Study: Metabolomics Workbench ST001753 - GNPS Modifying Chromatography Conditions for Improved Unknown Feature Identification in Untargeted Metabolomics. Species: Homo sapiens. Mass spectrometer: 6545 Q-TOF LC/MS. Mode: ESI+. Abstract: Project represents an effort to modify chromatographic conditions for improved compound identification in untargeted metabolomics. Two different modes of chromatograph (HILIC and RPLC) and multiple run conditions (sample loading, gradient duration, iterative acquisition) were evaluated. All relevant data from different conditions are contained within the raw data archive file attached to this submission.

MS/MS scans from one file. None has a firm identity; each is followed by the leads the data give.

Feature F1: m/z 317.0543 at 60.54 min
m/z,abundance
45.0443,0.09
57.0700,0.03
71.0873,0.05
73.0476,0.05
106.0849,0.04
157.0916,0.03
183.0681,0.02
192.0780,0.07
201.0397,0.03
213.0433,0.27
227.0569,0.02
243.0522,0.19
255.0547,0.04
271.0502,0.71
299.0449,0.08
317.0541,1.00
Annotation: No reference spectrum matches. Candidate ion formulas, none certain: C10H13N4O6S+ (80% of fragment height); C12H14ClN2O6+ (75% of fragment height). Precursor loses H2O to 299.0449, CH2O2 to 271.0502. By mass alone: 106.0849 C4H12NO2+.

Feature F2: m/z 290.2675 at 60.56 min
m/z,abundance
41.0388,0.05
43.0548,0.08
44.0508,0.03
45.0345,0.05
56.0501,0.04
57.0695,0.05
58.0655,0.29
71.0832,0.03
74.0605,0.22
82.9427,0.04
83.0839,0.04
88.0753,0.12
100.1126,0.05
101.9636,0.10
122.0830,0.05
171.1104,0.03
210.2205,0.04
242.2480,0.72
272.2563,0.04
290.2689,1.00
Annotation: [M+H]+ of C16H35NO3; a weak lead is N,N-bis(2-hydroxyethyl)dodecan-1-amine oxide, CCCCCCCCCCCC[N+]([O-])(CCO)CCO or something close to it. Likely class: Organonitrogen compounds.
Annotated peaks: 290.2689 = precursor; 272.2563 = C16H34NO2+ (loss of H2O); 242.2480 = C15H32NO+ (loss of CH4O2); 210.2205 = C14H28N+ (loss of C2H8O3); 100.1126 = C6H14N+; 88.0753 = C4H10NO+; 83.0839 = C6H11+; 74.0605 = C3H8NO+; 58.0655 = C3H8N+; 57.0695 = C4H9+; 56.0501 = C3H6N+; 45.0345 = C2H5O+; 44.0508 = C2H6N+; 43.0548 = C3H7+; 41.0388 = C3H5+
Structure candidates for C16H35NO3 [M+H]+, most likely first: N,N-bis(2-hydroxyethyl)dodecan-1-amine oxide, CCCCCCCCCCCC[N+]([O-])(CCO)CCO 0.52; not listed 0.48

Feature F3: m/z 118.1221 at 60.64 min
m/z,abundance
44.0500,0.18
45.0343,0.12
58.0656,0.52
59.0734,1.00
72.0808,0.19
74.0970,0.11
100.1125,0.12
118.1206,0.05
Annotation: Likely N,N-Diethylethanolamine, CCN(CC)CCO (C6H15NO, [M+H]+). Likely class: Organonitrogen compounds.
Annotated peaks: 100.1125 = C6H14N+ (loss of H2O); 74.0970 = C4H12N+ (loss of C2H4O); 72.0808 = C4H10N+ (loss of C2H6O); 58.0656 = C3H8N+ (loss of C3H8O); 45.0343 = C2H5O+ (loss of C4H11N); 44.0500 = C2H6N+ (loss of C4H10O)
Structure candidates for C6H15NO [M+H]+, most likely first: N,N-Diethylethanolamine, CCN(CC)CCO 0.80; not listed 0.20

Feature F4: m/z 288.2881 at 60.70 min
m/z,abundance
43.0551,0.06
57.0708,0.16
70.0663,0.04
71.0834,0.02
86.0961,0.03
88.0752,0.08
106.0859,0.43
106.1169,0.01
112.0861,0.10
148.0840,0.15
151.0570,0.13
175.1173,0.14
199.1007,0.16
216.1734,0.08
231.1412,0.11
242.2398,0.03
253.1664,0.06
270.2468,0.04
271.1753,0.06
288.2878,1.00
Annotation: Ion formula C17H38NO2+; adduct and structure open.

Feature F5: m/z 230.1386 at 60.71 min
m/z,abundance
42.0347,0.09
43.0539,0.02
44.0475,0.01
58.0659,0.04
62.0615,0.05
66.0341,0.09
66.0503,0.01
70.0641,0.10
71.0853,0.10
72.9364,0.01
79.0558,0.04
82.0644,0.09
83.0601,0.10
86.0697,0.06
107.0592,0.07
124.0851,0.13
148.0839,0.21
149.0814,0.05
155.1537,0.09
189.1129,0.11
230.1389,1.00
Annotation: Ion formula probably C12H16N5+. This spectrum alone may not be enough to confirm it.
Annotated peaks: 230.1389 = precursor; 189.1129 = C10H13N4+ (loss of C2H3N); 149.0814 = C7H9N4+ (loss of C5H7N); 107.0592 = C6H7N2+; 86.0697 = C3H8N3+; 83.0601 = C4H7N2+; 82.0644 = C5H8N+; 71.0853 = C5H11+; 70.0641 = C4H8N+; 66.0341 = C4H4N+; 58.0659 = C3H8N+; 43.0539 = C3H7+; 42.0347 = C2H4N+

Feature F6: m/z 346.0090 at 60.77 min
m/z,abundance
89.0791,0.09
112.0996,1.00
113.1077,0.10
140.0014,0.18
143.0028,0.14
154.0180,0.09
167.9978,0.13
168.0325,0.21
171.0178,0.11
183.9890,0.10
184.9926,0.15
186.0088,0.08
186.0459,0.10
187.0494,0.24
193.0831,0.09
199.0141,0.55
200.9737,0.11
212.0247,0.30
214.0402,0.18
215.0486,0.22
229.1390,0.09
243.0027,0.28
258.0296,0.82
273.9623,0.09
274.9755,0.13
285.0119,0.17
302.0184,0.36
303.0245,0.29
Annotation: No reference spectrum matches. No confident formula. Precursor loses CO2 to 302.0184. By mass alone: 113.1077 C6H13N2+.

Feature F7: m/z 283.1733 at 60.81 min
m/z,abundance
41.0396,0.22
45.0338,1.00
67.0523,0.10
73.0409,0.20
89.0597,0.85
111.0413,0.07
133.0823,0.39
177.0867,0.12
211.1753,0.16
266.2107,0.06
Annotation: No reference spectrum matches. No confident formula. By mass alone: 89.0597 C4H9O2+, 73.0409 C2H5N2O+, 45.0338 C2H5O+, 41.0396 C3H5+. Possible markers: 89.0597 (polyethylene glycol unit).

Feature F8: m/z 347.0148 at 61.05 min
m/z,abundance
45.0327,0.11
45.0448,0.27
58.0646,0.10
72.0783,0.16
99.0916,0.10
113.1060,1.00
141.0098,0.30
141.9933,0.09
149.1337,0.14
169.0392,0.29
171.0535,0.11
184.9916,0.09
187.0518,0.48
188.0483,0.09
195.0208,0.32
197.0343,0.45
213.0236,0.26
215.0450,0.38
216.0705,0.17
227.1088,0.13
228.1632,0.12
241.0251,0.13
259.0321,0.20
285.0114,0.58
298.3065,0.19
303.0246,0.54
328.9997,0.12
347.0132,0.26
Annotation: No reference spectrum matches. Candidate ion formulas, none certain: C13H17BrClN2O2+ (75% of fragment height). Precursor loses CO2 to 303.0246. By mass alone: 113.1060 C6H13N2+, 99.0916 C5H11N2+, 58.0646 C3H8N+, 45.0327 C2H5O+.

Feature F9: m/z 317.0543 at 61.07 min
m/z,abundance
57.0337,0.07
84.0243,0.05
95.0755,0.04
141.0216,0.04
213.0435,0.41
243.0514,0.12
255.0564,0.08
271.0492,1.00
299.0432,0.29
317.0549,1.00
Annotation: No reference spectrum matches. Candidate ion formulas, none certain: C10H13N4O6S+ (86% of fragment height). The first would be C10H12N4O6S as [M+H]+. If C10H13N4O6S+: peaks explained: 299.0432 C10H11N4O5S+, 271.0492 C9H11N4O4S+, 255.0564 C9H11N4O3S+, 57.0337 C3H5O+. Precursor loses H2O to 299.0432, CH2O2 to 271.0492.

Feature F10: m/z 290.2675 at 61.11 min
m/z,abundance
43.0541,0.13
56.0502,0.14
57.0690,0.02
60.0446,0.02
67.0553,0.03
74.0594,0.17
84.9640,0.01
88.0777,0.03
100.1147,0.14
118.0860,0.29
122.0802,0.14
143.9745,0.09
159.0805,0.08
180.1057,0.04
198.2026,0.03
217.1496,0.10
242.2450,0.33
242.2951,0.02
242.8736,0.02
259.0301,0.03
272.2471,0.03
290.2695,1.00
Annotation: Ion formula C16H36NO3+; adduct and structure open. This scan alone may not settle the call.
Annotated peaks: 290.2695 = precursor; 122.0802 = C4H12NO3+; 118.0860 = C5H12NO2+; 74.0594 = C3H8NO+; 67.0553 = C5H7+; 60.0446 = C2H6NO+; 57.0690 = C4H9+; 56.0502 = C3H6N+; 43.0541 = C3H7+
Structure candidates for C16H35NO3 [M+H]+, most likely first: N,N-bis(2-hydroxyethyl)dodecan-1-amine oxide, CCCCCCCCCCCC[N+]([O-])(CCO)CCO 0.46; not listed 0.54

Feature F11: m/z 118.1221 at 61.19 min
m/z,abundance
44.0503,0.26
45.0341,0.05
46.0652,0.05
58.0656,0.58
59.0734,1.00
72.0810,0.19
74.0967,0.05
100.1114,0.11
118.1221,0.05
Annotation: Likely N,N-Diethylethanolamine, CCN(CC)CCO (C6H15NO, [M+H]+). Likely class: Organonitrogen compounds.
Annotated peaks: 118.1221 = precursor; 100.1114 = C6H14N+ (loss of H2O); 74.0967 = C4H12N+ (loss of C2H4O); 72.0810 = C4H10N+ (loss of C2H6O); 58.0656 = C3H8N+ (loss of C3H8O); 46.0652 = C2H8N+ (loss of C4H8O); 45.0341 = C2H5O+ (loss of C4H11N); 44.0503 = C2H6N+ (loss of C4H10O)
Structure candidates for C6H15NO [M+H]+, most likely first: N,N-Diethylethanolamine, CCN(CC)CCO 0.80; not listed 0.20

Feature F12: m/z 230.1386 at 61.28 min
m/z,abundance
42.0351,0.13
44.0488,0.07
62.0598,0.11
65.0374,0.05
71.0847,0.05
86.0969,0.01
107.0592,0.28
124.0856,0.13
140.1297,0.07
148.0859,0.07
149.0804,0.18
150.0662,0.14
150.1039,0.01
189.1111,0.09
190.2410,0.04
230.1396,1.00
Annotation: Ion formula C12H16N5+; adduct and structure open. Likely class: Diazines. This scan alone may not settle the call.
Annotated peaks: 230.1396 = precursor; 150.1039 = C8H12N3+ (loss of C4H4N2); 149.0804 = C7H9N4+ (loss of C5H7N); 148.0859 = C8H10N3+ (loss of C4H6N2); 124.0856 = C6H10N3+; 107.0592 = C6H7N2+; 71.0847 = C5H11+; 65.0374 = C5H5+; 44.0488 = C2H6N+; 42.0351 = C2H4N+

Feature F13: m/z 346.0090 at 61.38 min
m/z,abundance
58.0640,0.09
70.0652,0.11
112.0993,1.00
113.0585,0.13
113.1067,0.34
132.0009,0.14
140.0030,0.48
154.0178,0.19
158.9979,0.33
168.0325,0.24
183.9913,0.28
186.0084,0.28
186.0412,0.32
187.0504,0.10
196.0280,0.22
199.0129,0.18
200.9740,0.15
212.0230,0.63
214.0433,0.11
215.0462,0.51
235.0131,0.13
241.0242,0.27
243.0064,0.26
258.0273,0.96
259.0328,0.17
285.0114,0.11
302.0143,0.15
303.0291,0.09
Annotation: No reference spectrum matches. No confident formula. By mass alone: 113.1067 C6H13N2+, 70.0652 C4H8N+, 58.0640 C3H8N+.

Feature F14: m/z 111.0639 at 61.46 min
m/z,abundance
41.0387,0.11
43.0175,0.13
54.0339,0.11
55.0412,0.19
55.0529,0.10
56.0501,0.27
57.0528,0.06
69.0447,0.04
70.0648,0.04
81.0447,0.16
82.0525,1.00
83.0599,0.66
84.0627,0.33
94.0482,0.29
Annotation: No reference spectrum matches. No confident formula.

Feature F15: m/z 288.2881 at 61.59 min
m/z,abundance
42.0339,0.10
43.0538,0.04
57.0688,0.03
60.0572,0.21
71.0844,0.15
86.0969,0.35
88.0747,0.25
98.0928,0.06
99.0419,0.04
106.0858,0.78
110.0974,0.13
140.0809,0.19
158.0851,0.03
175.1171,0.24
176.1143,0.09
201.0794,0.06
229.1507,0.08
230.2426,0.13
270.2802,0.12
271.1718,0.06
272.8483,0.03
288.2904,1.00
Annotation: Ion formula probably C17H38NO2+.
Annotated peaks: 288.2904 = precursor; 270.2802 = C17H36NO+ (loss of H2O); 110.0974 = C7H12N+; 106.0858 = C4H12NO2+; 88.0747 = C4H10NO+; 86.0969 = C5H12N+; 71.0844 = C5H11+; 43.0538 = C3H7+; 42.0339 = C2H4N+
Structure candidates for C17H34O2 [M+NH4]+, most likely first: Methyl hexadecanoate, CCCCCCCCCCCCCCCC(=O)OC 0.08; FA 17:0, CCCCCCCCCCCCCCCCC(=O)O 0.05; not listed 0.87

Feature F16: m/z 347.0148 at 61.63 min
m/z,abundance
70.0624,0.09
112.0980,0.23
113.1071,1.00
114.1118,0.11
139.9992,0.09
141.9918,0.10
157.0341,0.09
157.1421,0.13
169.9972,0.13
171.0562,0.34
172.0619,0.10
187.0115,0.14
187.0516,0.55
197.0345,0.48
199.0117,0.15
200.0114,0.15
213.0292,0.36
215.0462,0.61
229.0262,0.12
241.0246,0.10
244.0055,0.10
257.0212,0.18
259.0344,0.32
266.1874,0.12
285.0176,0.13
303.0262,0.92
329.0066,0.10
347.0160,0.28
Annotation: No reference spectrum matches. No confident formula. Precursor loses CO2 to 303.0262. By mass alone: 113.1071 C6H13N2+.

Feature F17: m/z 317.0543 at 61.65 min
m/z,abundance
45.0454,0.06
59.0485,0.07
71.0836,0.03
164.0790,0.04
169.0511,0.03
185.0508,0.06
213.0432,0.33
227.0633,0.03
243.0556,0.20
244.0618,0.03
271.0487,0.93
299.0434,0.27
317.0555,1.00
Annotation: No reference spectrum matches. Candidate ion formulas, none certain: C10H13N4O6S+ (85% of fragment height). The first would be C10H12N4O6S as [M+H]+. If C10H13N4O6S+: peaks explained: 299.0434 C10H11N4O5S+, 271.0487 C9H11N4O4S+, 243.0556 C8H11N4O3S+, 59.0485 C3H7O+. Precursor loses H2O to 299.0434, CH2O2 to 271.0487, C2H2O3 to 243.0556.

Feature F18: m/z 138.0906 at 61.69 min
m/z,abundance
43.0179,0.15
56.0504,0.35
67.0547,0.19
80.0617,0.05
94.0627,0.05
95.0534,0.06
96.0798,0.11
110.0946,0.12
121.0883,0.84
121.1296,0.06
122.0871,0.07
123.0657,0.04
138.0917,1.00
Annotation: Ion C8H12NO+, likely [M+H]+ of C8H11NO; structure open.
Annotated peaks: 138.0917 = precursor; 96.0798 = C6H10N+ (loss of C2H2O); 67.0547 = C5H7+ (loss of C3H5NO); 56.0504 = C3H6N+ (loss of C5H6O); 43.0179 = C2H3O+ (loss of C6H9N)
Structure candidates for C8H11NO [M+H]+, most likely first: 1-hydroxy-2-prop-2-enyl-4H-pyridine, C=CCC1=CCC=CN1O 0.13; N,N-Dimethylaniline N-oxide, C[N+](C)([O-])c1ccccc1 0.07; not listed 0.80

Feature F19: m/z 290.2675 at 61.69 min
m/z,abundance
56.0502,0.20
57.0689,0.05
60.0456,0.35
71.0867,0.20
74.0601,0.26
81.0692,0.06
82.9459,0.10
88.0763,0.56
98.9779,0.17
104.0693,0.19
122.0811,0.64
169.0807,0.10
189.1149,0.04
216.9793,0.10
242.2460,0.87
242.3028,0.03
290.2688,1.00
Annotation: Ion formula probably C16H36NO3+.
Annotated peaks: 290.2688 = precursor; 242.2460 = C15H32NO+ (loss of CH4O2); 122.0811 = C4H12NO3+; 104.0693 = C4H10NO2+; 88.0763 = C4H10NO+; 81.0692 = C6H9+; 74.0601 = C3H8NO+; 71.0867 = C5H11+; 60.0456 = C2H6NO+; 57.0689 = C4H9+; 56.0502 = C3H6N+
